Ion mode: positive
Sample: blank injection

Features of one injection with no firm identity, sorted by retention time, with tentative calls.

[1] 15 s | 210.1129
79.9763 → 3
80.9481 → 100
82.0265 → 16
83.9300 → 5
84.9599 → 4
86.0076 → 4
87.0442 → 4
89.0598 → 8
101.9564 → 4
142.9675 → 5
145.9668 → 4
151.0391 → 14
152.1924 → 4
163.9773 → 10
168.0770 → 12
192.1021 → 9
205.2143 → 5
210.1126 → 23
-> Composition C11H16NO3+; not identified further. A better scan would help confirm this. Some main peaks are unassigned, so the spectrum may be mixed.

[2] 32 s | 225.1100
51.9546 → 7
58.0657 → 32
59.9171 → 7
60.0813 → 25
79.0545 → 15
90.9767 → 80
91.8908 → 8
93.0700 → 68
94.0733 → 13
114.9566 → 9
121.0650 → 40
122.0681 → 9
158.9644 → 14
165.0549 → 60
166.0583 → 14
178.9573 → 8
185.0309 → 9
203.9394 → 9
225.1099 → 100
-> Best ion formula, uncertain: C10H18NaO4+. This spectrum alone may not be enough to confirm it.

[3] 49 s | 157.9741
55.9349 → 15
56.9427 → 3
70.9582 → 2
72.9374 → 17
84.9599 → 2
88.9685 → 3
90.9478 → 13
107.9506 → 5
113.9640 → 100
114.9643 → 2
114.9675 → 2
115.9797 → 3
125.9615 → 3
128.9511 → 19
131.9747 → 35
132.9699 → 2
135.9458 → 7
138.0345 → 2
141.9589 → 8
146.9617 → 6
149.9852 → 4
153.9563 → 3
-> Reads as inorganic or metal-containing ion. (p = 0.80)

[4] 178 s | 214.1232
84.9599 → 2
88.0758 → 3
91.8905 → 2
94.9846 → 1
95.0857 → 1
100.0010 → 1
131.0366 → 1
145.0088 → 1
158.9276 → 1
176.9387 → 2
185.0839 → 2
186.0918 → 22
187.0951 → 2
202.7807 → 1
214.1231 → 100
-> C14H16NO+; most likely C14H15NO as [M+H]+. No structure assigned. A better scan would help confirm this. (p = 0.90).
Peak formulas, by exact mass: m/z 88.0758 C4H10NO+ (loss of C10H6) | m/z 95.0857 C7H11+ (loss of C7H5NO) | m/z 186.0918 C12H12NO+ (loss of C2H4) | m/z 214.1231 precursor

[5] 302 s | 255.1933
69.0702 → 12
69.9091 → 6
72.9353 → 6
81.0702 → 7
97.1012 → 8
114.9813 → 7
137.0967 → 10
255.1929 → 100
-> Composition C13H28NaO3+; not identified further. This ion alone may not settle the call.

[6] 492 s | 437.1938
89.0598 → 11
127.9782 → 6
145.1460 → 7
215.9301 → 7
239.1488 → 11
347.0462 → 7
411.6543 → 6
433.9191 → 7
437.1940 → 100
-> Best ion formula, uncertain: C24H30NaO6+.
